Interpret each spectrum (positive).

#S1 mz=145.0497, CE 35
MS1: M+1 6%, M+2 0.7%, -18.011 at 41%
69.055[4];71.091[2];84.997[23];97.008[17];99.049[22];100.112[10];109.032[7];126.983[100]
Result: Tentative composition C6H9O4+. Some main peaks are unassigned, so the spectrum may be mixed. Observed at 6.6 min.

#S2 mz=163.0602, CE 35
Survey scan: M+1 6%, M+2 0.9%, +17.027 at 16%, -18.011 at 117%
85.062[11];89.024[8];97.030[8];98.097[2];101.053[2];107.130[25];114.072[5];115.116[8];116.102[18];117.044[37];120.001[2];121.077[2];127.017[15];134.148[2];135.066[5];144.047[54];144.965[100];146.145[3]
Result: Tentative composition C6H11O5+. A better scan would help confirm this. Some main peaks are unassigned, so the spectrum may be mixed. Observed at 6.6 min.

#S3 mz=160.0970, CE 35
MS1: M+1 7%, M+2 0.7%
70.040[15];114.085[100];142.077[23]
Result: Ion formula C7H14NO3+; adduct and structure open. A better scan would help confirm this. Some main peaks are unassigned, so the spectrum may be mixed. Observed at 6.6 min.

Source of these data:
Listed for the study as a whole: Jatropha curcas, blank sample
MS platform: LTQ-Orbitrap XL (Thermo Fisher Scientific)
Run details: dev stage: stage 3; isolate: KDRI2022_SE15_JC0003; tissue: fruit
Title: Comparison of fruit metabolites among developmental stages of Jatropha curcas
